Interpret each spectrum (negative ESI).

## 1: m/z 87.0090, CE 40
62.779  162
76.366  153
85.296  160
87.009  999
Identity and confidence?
The ion is C3H3O3-. A better scan would help confirm this. Observed at 9.8 min.

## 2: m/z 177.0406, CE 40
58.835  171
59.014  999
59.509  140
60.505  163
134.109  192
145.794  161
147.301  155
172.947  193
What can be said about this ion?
Best ion formula, uncertain: C6H9O6-. Much of the strong signal is not assigned to this ion. The spectrum may be mixed. Observed at 9.5 min.

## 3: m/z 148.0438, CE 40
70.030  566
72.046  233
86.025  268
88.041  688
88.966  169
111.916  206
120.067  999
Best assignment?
The ion is C5H10NO2S-. (p = 0.94). Observed at 9.6 min.
Fragment ions: 88.041 = C3H6NO2- (loss of C2H4S); 86.025 = C3H4NO2- (loss of C2H6S); 72.046 = C3H6NO- (loss of C2H4OS); 70.030 = C3H4NO- (loss of C2H6OS)

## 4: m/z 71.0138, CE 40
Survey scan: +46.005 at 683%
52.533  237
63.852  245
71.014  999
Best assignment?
The ion is C3H3O2-. This ion alone may not settle the call. Observed at 9.7 min.

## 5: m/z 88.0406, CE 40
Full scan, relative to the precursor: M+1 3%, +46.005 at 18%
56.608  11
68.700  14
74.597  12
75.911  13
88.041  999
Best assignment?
Best ion formula, uncertain: C3H6NO2-. May be an in-source fragment. Observed at 9.7 min.

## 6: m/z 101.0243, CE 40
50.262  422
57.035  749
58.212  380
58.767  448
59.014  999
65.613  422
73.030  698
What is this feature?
The ion is C4H5O3-. (p = 1.00). Observed at 9.9 min.
Fragment ions: 73.030 = C3H5O2- (loss of CO); 59.014 = C2H3O2- (loss of C2H2O); 57.035 = C3H5O- (loss of CO2)

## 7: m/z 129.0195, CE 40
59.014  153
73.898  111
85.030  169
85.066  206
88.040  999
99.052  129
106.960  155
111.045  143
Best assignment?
The ion is C5H5O4-. A better scan would help confirm this. The spectrum may be mixed. Observed at 9.7 min.

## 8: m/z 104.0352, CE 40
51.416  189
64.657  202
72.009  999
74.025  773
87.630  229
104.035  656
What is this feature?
[M-H]- of C3H7NO3; a weak lead is SERINE, NC(CO)C(=O)O or something close to it. Likely class: Carboxylic acids and derivatives. (p = 0.62). Observed at 9.7 min.
Structure candidates for C3H7NO3 [M-H]-, most likely first: SERINE, NC(CO)C(=O)O, p=44%; none of these, p=56%
Fragment ions: 104.035 = C3H6NO3- precursor; 74.025 = C2H4NO2- (loss of CH2O); 72.009 = C2H2NO2- (loss of CH4O)

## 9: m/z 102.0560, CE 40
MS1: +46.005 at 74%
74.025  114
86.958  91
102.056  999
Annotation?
Best ion formula, uncertain: C4H8NO2-. A better scan would help confirm this. (p = 0.88). Observed at 9.5 min.
Fragment ions: 102.056 = C4H8NO2- precursor; 74.025 = C2H4NO2- (loss of C2H4)

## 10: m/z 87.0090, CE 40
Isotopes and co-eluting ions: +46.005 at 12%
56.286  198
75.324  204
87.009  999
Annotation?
The ion is C3H3O3-. A better scan would help confirm this. Observed at 9.6 min.

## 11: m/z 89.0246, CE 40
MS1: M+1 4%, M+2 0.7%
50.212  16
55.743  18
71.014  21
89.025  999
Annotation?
The ion is C3H5O3-. A better scan would help confirm this. Observed at 9.7 min.

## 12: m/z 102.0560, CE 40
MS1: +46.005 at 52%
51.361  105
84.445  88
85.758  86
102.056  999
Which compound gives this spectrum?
The ion is C4H8NO2-. A better scan would help confirm this. Observed at 9.9 min.

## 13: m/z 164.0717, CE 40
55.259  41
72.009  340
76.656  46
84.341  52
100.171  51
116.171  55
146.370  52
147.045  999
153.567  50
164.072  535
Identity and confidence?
[M-H]- of C9H11NO2; best candidate, uncertain: Phenylalanine, NC(Cc1ccccc1)C(=O)O. Likely class: Carboxylic acids and derivatives. (p = 0.66). Observed at 9.9 min.
Structure candidates for C9H11NO2 [M-H]-, most likely first: Phenylalanine, NC(Cc1ccccc1)C(=O)O, p=66%; none of these, p=34%
Fragment ions: 164.072 = C9H10NO2- precursor; 147.045 = C9H7O2- (loss of NH3); 72.009 = C2H2NO2- (loss of C7H8)

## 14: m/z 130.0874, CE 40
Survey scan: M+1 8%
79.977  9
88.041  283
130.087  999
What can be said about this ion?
The ion is C6H12NO2-. A better scan would help confirm this. (p = 0.98). Observed at 9.7 min.
Fragment ions: 130.087 = C6H12NO2- precursor; 88.041 = C3H6NO2- (loss of C3H6)

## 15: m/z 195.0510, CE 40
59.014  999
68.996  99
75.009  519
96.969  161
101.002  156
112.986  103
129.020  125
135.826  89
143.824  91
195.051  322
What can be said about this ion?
[M-H]- of C6H12O7; a weak lead is Gluconic acid, O=C(O)C(O)C(O)C(O)C(O)CO or something close to it. (p = 0.56). Observed at 9.5 min.
Structure candidates, most likely first: Gluconic acid, O=C(O)C(O)C(O)C(O)C(O)CO as [M-H]-, p=16%; 2,3-dihydroxypropyl ethaneperoxoate, CC(=O)OOCC(O)CO as [M+HCOO]-, p=15%; 1,3-dihydroxypropan-2-yl methyl carbonate, COC(=O)OC(CO)CO as [M+HCOO]-, p=5%; 3-hydroperoxy-6-(hydroxymethyl)oxane-2,4,5-triol, OCC1OC(O)C(OO)C(O)C1O as [M-H]-, p=4%; 6-(hydroxymethyl)oxane-2,3,3,4,5-pentol, OCC1OC(O)C(O)(O)C(O)C1O as [M-H]-, p=4%; none of these, p=56%
Fragment ions: 195.051 = C6H11O7- precursor; 129.020 = C5H5O4- (loss of CH6O3); 75.009 = C2H3O3-; 59.014 = C2H3O2-

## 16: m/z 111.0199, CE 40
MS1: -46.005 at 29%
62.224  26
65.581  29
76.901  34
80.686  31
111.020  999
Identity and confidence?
Best ion formula, uncertain: C4H3N2O2-. A better scan would help confirm this. Observed at 9.8 min.

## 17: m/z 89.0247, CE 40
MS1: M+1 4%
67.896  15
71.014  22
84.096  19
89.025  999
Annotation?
Best ion formula, uncertain: C3H5O3-. Observed at 9.9 min.

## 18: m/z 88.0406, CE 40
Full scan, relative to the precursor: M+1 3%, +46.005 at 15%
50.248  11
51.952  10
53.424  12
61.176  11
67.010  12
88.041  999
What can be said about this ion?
The ion is C3H6NO2-. May be an in-source fragment. Observed at 9.5 min.

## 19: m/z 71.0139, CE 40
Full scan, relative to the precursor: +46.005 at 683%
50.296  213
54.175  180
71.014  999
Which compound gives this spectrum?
The ion is C3H3O2-. May be an in-source fragment. Observed at 9.5 min.

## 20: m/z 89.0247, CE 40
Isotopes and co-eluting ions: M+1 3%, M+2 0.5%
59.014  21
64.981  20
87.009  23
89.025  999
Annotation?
Best ion formula, uncertain: C3H5O3-. Observed at 9.5 min.

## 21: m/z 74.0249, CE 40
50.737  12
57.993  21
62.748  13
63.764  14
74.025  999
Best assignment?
The ion is C2H4NO2-. May be an in-source fragment. Observed at 9.6 min.

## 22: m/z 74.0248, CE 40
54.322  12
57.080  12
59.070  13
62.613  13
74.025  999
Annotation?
The ion is C2H4NO2-. May be an in-source fragment. Observed at 9.8 min.

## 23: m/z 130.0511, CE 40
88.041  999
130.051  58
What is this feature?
C5H8NO3-; most likely C5H9NO3 as [M-H]-. No structure assigned. (p = 0.85) The spectrum may be mixed. Observed at 9.7 min.
Structure candidates for C5H9NO3 [M-H]-, most likely first: N-acetylalanine, CC(=O)NC(C)C(=O)O, p=41%; 2-(1-hydroxyethenylamino)propanoic acid, C=C(O)NC(C)C(=O)O, p=15%; N-Acetyl-beta-alanine, CC(=O)NCCC(=O)O, p=9%; none of these, p=35%
Fragment ions: 130.051 = C5H8NO3- precursor; 88.041 = C3H6NO2- (loss of C2H2O)

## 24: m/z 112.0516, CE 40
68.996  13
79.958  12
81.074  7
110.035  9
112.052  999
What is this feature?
C4H6N3O-; most likely C4H7N3O as [M-H]-. No structure assigned. Observed at 9.9 min.

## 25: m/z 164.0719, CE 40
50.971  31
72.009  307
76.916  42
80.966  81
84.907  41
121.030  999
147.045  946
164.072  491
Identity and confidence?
Likely Phenylalanine, NC(Cc1ccccc1)C(=O)O or a close isomer (C9H11NO2, [M-H]-). (p = 0.88). Observed at 9.5 min.
Structure candidates for C9H11NO2 [M-H]-, most likely first: Phenylalanine, NC(Cc1ccccc1)C(=O)O, p=47%; none of these, p=53%
Fragment ions: 164.072 = C9H10NO2- precursor; 147.045 = C9H7O2- (loss of NH3); 121.030 = C7H5O2- (loss of C2H5N); 72.009 = C2H2NO2- (loss of C7H8)

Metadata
Organism: Homo sapiens
Instrument: Thermo Q Exactive Plus Orbitrap
Material: tumor-infiltrating myeloid cells
Clinical group: glioblastoma
Run details: treatment: Tumor; chromatography: HILIC; Water''s Xbridge amide (100 x 3mm, 3.5 um)
Data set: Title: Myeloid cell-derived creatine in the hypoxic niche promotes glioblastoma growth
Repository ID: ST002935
